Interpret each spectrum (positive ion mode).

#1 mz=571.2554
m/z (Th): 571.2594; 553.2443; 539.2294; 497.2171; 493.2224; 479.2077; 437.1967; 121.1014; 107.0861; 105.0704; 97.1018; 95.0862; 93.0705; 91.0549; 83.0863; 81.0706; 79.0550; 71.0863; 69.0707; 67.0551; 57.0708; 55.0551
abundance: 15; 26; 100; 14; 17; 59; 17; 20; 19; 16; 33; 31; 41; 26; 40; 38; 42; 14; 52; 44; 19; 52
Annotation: Ion formula probably C31H39O10+. Confidence 0.52. Collision energy 27.5.
Possible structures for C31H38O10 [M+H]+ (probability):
CC=CCCCCCC1C=C2C3(CC(=O)O)CC4=C(C(=O)OC4=O)C(C1CC(O)C(=O)CCC=CC)C2(O)OC3=O: 0.38
something else: 0.62
Peaks:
55.0551 C4H7+
57.0708 C4H9+
67.0551 C5H7+
69.0707 C5H9+
71.0863 C5H11+
79.0550 C6H7+
81.0706 C6H9+
83.0863 C6H11+
91.0549 C7H7+
93.0705 C7H9+
95.0862 C7H11+
97.1018 C7H13+
105.0704 C8H9+
107.0861 C8H11+
121.1014 C9H13+
437.1967 C26H29O6+
479.2077 C28H31O7+ (loss of C3H8O3)
493.2224 C29H33O7+ (loss of C2H6O3)
497.2171 C28H33O8+ (loss of C3H6O2)
539.2294 C30H35O9+ (loss of CH4O)
553.2443 C31H37O9+ (loss of H2O)
571.2594 C31H39O10+ precursor

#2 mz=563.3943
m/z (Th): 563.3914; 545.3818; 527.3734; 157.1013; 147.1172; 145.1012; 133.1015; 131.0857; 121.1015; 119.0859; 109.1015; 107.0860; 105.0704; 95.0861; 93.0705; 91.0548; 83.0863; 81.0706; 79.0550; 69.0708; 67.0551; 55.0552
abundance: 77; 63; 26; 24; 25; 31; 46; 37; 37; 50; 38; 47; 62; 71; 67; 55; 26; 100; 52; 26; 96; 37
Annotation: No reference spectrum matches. No confident formula. Neutral losses: 2 H2O to 527.3734. Small ions: 157.1013 C12H13+, 147.1172 C11H15+, 145.1012 C11H13+, 133.1015 C10H13+, 131.0857 C10H11+, 121.1015 C9H13+, 119.0859 C9H11+, 109.1015 C8H13+, 107.0860 C8H11+, 105.0704 C8H9+, 95.0861 C7H11+, 93.0705 C7H9+, 91.0548 C7H7+, 83.0863 C6H11+, 81.0706 C6H9+. Collision energy 27.5.

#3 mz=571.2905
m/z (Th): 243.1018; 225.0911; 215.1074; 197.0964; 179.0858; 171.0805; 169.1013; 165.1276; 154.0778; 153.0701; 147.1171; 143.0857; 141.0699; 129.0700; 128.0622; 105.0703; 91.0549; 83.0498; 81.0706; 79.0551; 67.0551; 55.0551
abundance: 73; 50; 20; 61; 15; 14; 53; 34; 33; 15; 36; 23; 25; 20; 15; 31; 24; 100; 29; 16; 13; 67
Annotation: Ion formula probably C32H43O9+. Confidence 0.83. Collision energy 27.5.
Peaks:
55.0551 C4H7+
67.0551 C5H7+
79.0551 C6H7+
81.0706 C6H9+
83.0498 C5H7O+
91.0549 C7H7+
105.0703 C8H9+
128.0622 C10H8+•
129.0700 C10H9+
141.0699 C11H9+
143.0857 C11H11+
147.1171 C11H15+
153.0701 C12H9+
154.0778 C12H10+•
165.1276 C11H17O+
169.1013 C13H13+
171.0805 C12H11O+
179.0858 C14H11+
197.0964 C14H13O+
215.1074 C14H15O2+
225.0911 C15H13O2+
243.1018 C15H15O3+

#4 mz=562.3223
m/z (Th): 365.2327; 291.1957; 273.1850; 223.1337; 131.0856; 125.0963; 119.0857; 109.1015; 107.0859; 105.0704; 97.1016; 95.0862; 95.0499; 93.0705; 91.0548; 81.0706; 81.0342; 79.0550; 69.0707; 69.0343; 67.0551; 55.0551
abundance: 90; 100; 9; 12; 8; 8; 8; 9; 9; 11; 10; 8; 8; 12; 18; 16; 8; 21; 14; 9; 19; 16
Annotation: Ion C27H48NO11+, likely [M+NH4]+ of C27H44O11; structure open. Confidence 0.87. Collision energy 27.5.
Peaks:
55.0551 C4H7+
67.0551 C5H7+
69.0343 C4H5O+
69.0707 C5H9+
79.0550 C6H7+
81.0342 C5H5O+
81.0706 C6H9+
91.0548 C7H7+
93.0705 C7H9+
95.0499 C6H7O+
95.0862 C7H11+
97.1016 C7H13+
105.0704 C8H9+
107.0859 C8H11+
109.1015 C8H13+
119.0857 C9H11+
125.0963 C8H13O+
131.0856 C10H11+
223.1337 C13H19O3+
273.1850 C18H25O2+
291.1957 C18H27O3+
365.2327 C21H33O5+

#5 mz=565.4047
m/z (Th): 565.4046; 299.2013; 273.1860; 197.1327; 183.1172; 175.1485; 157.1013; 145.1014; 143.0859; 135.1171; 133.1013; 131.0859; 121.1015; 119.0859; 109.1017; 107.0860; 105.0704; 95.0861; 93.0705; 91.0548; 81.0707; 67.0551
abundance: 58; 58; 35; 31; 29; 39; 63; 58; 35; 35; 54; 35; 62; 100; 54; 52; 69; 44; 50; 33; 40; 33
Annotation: [M+H]+ of C40H52O2; a weak lead is CC(C#CC1=C(C)CC(O)CC1(C)C)=CC=CC(C)=CC=CC=C(C)C=CC=C(C)C#CC1C(C)=CC(O)CC1(C)C or something close to it. Class: Prenol lipids. Confidence 0.51. Collision energy 27.5.
Possible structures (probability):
violaxanthin, CC(C=CC=C(C)C=CC12OC1(C)CC(O)CC2(C)C)=CC=CC=C(C)C=CC=C(C)C=CC12OC1(C)CC(O)CC2(C)C as [M+H-2H2O]+: 0.05
CC(C#CC1=C(C)CC(O)CC1(C)C)=CC=CC(C)=CC=CC=C(C)C=CC=C(C)C#CC1C(C)=CC(O)CC1(C)C as [M+H]+: 0.05
something else: 0.90
Peaks:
67.0551 C5H7+
81.0707 C6H9+
91.0548 C7H7+
93.0705 C7H9+
95.0861 C7H11+
105.0704 C8H9+
107.0860 C8H11+
109.1017 C8H13+
119.0859 C9H11+
121.1015 C9H13+
131.0859 C10H11+
133.1013 C10H13+
135.1171 C10H15+
143.0859 C11H11+
145.1014 C11H13+
157.1013 C12H13+
175.1485 C13H19+
183.1172 C14H15+
197.1327 C15H17+
273.1860 C18H25O2+
299.2013 C20H27O2+
565.4046 C40H53O2+ precursor

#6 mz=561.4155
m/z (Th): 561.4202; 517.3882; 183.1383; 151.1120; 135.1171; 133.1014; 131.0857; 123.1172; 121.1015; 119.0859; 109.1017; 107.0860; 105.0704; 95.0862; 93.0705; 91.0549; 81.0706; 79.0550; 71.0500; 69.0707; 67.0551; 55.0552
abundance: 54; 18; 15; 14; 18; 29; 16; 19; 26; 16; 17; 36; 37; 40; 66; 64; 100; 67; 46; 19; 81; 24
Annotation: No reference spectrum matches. No confident formula. Small ions: 151.1120 C10H15O+, 135.1171 C10H15+, 133.1014 C10H13+, 131.0857 C10H11+, 123.1172 C9H15+, 121.1015 C9H13+, 119.0859 C9H11+, 109.1017 C8H13+, 107.0860 C8H11+, 105.0704 C8H9+, 95.0862 C7H11+, 93.0705 C7H9+, 91.0549 C7H7+, 81.0706 C6H9+. Collision energy 27.5.

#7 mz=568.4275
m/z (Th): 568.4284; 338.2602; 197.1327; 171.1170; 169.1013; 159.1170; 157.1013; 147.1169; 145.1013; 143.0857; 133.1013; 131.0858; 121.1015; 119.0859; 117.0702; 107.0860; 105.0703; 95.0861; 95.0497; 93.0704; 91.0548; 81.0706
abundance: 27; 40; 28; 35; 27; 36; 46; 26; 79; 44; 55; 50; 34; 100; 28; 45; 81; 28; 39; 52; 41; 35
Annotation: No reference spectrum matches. No confident formula. Small ions: 171.1170 C13H15+, 169.1013 C13H13+, 159.1170 C12H15+, 157.1013 C12H13+, 147.1169 C11H15+, 145.1013 C11H13+, 143.0857 C11H11+, 133.1013 C10H13+, 131.0858 C10H11+, 121.1015 C9H13+, 119.0859 C9H11+, 117.0702 C9H9+, 107.0860 C8H11+, 105.0703 C8H9+, 95.0861 C7H11+, 95.0497 C6H7O+, 93.0704 C7H9+, 91.0548 C7H7+, 81.0706 C6H9+. Collision energy 27.5.

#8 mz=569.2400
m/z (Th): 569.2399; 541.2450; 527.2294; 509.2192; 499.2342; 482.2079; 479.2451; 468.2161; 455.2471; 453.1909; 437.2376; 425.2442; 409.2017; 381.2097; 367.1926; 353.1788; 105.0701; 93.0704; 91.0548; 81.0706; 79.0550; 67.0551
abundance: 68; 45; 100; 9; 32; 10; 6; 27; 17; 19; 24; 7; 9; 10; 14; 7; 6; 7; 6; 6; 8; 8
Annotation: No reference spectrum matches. Candidate ion formulas, none certain: C32H33N4O6+, score 0.15. Small ions: 105.0701 C8H9+, 93.0704 C7H9+, 91.0548 C7H7+, 81.0706 C6H9+. Collision energy 27.5.

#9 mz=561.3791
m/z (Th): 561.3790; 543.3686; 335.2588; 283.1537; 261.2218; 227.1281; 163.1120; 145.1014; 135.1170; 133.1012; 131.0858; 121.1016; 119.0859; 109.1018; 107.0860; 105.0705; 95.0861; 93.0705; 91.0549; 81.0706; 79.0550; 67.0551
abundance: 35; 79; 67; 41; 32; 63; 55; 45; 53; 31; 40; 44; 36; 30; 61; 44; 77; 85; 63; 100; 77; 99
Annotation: Ion C33H53O7+, likely [M+H]+ of C33H52O7; structure open. Confidence 0.76. Collision energy 27.5.
Peaks:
67.0551 C5H7+
79.0550 C6H7+
81.0706 C6H9+
91.0549 C7H7+
93.0705 C7H9+
95.0861 C7H11+
105.0705 C8H9+
107.0860 C8H11+
109.1018 C8H13+
119.0859 C9H11+
121.1016 C9H13+
131.0858 C10H11+
133.1012 C10H13+
135.1170 C10H15+
145.1014 C11H13+
163.1120 C11H15O+
227.1281 C12H19O4+
261.2218 C18H29O+
335.2588 C21H35O3+
543.3686 C33H51O6+ (loss of H2O)
561.3790 C33H53O7+ precursor

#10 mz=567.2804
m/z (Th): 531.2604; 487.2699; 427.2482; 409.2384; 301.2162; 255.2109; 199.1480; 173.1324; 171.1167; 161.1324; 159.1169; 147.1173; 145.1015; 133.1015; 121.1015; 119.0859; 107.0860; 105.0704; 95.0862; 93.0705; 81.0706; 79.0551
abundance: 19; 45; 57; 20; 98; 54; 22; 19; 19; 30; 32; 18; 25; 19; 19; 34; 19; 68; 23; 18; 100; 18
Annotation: Ion C29H43O11+, likely [M+H]+ of C29H42O11; structure open. Confidence 0.87. Collision energy 27.5.
Peaks:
79.0551 C6H7+
81.0706 C6H9+
93.0705 C7H9+
95.0862 C7H11+
105.0704 C8H9+
107.0860 C8H11+
119.0859 C9H11+
121.1015 C9H13+
133.1015 C10H13+
145.1015 C11H13+
147.1173 C11H15+
159.1169 C12H15+
161.1324 C12H17+
171.1167 C13H15+
173.1324 C13H17+
199.1480 C15H19+
255.2109 C19H27+
301.2162 C20H29O2+
409.2384 C26H33O4+
427.2482 C26H35O5+
487.2699 C28H39O7+ (loss of CH4O4)
531.2604 C29H39O9+ (loss of 2 H2O)

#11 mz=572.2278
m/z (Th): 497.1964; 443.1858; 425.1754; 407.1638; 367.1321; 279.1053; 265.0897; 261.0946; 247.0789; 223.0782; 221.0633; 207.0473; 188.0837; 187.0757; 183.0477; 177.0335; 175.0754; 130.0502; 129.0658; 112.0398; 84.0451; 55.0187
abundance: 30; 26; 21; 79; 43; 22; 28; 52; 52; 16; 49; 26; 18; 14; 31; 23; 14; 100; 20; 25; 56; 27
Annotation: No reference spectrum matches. Candidate ion formulas, none certain: C25H38N3O10S+, score 0.12. Neutral losses: C2H5NO2 to 497.1964, C5H7NO3 to 443.1858. Small ions: 130.0502 C5H8NO3+, 129.0658 C5H9N2O2+, 112.0398 C5H6NO2+, 84.0451 C4H6NO+. Collision energy 27.5.

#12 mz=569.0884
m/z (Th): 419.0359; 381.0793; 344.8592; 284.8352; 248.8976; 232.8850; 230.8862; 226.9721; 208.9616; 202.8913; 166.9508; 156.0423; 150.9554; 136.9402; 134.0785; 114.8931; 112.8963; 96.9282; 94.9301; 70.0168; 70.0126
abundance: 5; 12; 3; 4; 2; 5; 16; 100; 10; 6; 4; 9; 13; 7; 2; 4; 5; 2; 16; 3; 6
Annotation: Likely inorganic or metal-containing ion. Confidence 0.80. Collision energy 27.5.

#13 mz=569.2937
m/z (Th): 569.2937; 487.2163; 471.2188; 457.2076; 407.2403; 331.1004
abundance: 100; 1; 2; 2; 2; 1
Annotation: Ion C27H46NaO11+, likely [M+Na]+ of C27H46O11; structure open. Collision energy 27.5.

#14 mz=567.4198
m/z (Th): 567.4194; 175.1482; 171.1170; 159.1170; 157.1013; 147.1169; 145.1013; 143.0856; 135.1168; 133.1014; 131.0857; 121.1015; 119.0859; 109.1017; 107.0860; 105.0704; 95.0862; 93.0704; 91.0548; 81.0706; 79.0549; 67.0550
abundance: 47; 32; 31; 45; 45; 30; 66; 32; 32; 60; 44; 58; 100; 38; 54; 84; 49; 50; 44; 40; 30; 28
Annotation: Ion C40H55O2+, likely [M+H]+ of C40H54O2; structure open. Class: Prenol lipids. Confidence 0.84. Collision energy 27.5.
Possible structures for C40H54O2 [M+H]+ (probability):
Diatoxanthin, CC(C#CC1=C(C)CC(O)CC1(C)C)=CC=CC(C)=CC=CC=C(C)C=CC=C(C)C=CC1=C(C)CC(O)CC1(C)C: 0.11
something else: 0.89
Peaks:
67.0550 C5H7+
79.0549 C6H7+
81.0706 C6H9+
91.0548 C7H7+
93.0704 C7H9+
95.0862 C7H11+
105.0704 C8H9+
107.0860 C8H11+
109.1017 C8H13+
119.0859 C9H11+
121.1015 C9H13+
131.0857 C10H11+
133.1014 C10H13+
135.1168 C10H15+
143.0856 C11H11+
145.1013 C11H13+
147.1169 C11H15+
157.1013 C12H13+
159.1170 C12H15+
171.1170 C13H15+
175.1482 C13H19+
567.4194 C40H55O2+ precursor

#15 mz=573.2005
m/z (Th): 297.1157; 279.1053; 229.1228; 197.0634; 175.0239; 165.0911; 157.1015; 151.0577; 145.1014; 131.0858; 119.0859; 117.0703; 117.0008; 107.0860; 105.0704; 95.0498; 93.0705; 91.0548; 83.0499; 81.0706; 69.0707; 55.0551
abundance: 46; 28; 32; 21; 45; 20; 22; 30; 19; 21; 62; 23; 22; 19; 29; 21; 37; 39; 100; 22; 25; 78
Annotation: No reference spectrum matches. No confident formula. Small ions: 157.1015 C12H13+, 145.1014 C11H13+, 131.0858 C10H11+, 119.0859 C9H11+, 117.0703 C9H9+, 107.0860 C8H11+, 105.0704 C8H9+, 95.0498 C6H7O+, 93.0705 C7H9+, 91.0548 C7H7+, 83.0499 C5H7O+, 81.0706 C6H9+. Collision energy 27.5.

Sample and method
Species named by the depositors: Helianthus annuus
Mass spectrometer: Q Exactive
Dataset: Reference metabolome of Helianthus annuus, several tissues, redundant spectra removed
